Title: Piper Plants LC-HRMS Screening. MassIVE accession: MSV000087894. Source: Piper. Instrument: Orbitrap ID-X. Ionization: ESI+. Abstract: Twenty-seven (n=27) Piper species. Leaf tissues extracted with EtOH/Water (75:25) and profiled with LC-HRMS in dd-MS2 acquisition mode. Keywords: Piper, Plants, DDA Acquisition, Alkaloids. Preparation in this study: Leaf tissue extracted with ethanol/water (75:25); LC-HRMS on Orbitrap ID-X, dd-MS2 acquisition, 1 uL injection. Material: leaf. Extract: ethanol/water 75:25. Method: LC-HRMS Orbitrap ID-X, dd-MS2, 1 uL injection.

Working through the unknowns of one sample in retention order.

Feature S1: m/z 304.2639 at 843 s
58.0650 25 (C3H8N+)
67.0540 100 (C5H7+)
68.0618 85
81.0696 22 (C6H9+)
91.0540 57 (C7H7+)
95.0853 27 (C7H11+)
110.0600 28 (C6H8NO+ (loss of C14H26))
152.1071 48 (C9H14NO+ (loss of C11H20))
166.1232 20 (C10H16NO+ (loss of C10H18))
167.1307 45
Assignment: Best ion formula, uncertain: C20H34NO+. Confidence 0.73.

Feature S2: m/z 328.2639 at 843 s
67.0540 31 (C5H7+)
70.0650 21 (C4H8N+)
72.0805 44 (C4H10N+)
79.0540 37 (C6H7+)
81.0696 26 (C6H9+)
91.0539 25 (C7H7+)
93.0697 24 (C7H9+)
95.0853 19 (C7H11+)
98.0598 100 (C5H8NO+)
119.0856 18 (C9H11+)
Assignment: Tentatively the lipid FA 18:5 amide of pyrrolidine (C22H33NO, [M+H]+). Confidence 0.69.

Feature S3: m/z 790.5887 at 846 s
87.0437 16 (C4H7O2+)
89.0594 100 (C4H9O2+)
131.0699 3
133.0858 60 (C6H13O3+)
177.1122 6 (C8H17O4+)
184.0730 7
185.0759 2
290.0922 2
537.2974 2
Assignment: Best ion formula, uncertain: C39H84NO14+. Confidence 0.58.
Possible structures for C39H80O14 [M+NH4]+ (probability): CCCCCCCCCCCCCOCCOCCOCCOCCOCCOCCOCCOCCOCCOCCOCCOCCOCCO (47%) | other (53%)

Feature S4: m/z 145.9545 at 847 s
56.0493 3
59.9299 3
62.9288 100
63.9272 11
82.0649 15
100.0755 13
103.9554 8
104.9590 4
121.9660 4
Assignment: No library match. Formula: undetermined.

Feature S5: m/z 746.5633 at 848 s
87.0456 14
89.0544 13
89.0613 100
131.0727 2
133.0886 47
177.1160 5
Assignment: Best ion formula, uncertain: C37H80NO13+. Much of the strong signal is not assigned to this ion.

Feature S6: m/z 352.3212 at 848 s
67.0540 68 (C5H7+)
69.0697 27 (C5H9+)
81.0696 95 (C6H9+)
83.0853 25 (C6H11+)
93.0698 14 (C7H9+)
95.0853 100 (C7H11+)
97.1010 12 (C7H13+)
109.1010 50 (C8H13+)
121.1010 16 (C9H13+)
123.1166 20 (C9H15+)
Assignment: Ion C22H42NO2+, likely [M+NH4]+ of C22H38O2; structure open. Likely class: Fatty Acyls. Confidence 0.87.

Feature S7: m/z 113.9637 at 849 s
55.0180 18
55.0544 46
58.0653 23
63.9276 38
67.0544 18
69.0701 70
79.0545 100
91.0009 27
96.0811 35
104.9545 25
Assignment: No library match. Formula: undetermined.

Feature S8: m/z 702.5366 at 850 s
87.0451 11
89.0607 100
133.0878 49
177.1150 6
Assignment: Best ion formula, uncertain: C35H76NO12+.

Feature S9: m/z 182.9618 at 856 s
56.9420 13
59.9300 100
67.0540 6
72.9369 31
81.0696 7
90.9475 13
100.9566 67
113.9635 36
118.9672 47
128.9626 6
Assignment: Reads as inorganic or metal-containing ion. Confidence 0.80.

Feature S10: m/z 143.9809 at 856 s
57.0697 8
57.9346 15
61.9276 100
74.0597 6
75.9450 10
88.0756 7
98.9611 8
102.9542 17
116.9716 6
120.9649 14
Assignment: Reads as inorganic or metal-containing ion. Confidence 0.80.

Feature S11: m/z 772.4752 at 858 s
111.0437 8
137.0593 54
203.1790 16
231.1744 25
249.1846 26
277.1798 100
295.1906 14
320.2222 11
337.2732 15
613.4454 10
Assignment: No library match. Formula: undetermined. Low-mass fragments fit 111.0437 C6H7O2+.

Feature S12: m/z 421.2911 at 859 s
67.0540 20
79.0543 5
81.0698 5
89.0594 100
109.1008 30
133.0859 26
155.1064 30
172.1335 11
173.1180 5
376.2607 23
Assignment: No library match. Candidate ion formulas, none certain: C20H41N2O7+ 0.43. Low-mass fragments fit 172.1335 C9H18NO2+, 155.1064 C9H15O2+, 133.0859 C6H13O3+, 109.1008 C8H13+, 89.0594 C4H9O2+, 67.0540 C5H7+.

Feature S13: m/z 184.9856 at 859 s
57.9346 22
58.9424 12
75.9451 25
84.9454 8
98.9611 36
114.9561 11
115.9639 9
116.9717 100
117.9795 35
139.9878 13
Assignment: Reads as inorganic or metal-containing ion. Confidence 0.80.

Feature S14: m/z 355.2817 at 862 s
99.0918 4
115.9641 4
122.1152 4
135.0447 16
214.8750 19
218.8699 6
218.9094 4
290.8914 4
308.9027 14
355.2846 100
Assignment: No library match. Formula: undetermined. Low-mass fragments fit 99.0918 C5H11N2+.

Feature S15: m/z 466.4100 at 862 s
84.0442 84
89.0595 77
95.0853 44 (C7H11+)
105.0696 48 (C8H9+)
109.1009 64 (C8H13+)
119.0854 46 (C9H11+)
121.0646 54 (C8H9O+)
133.1010 39 (C10H13+)
147.1168 100 (C11H15+)
203.1795 96 (C15H23+)
Assignment: Ion formula C25H56NO6+; adduct and structure open. Likely class: Organooxygen compounds. A better scan would help confirm this. Confidence 0.90.
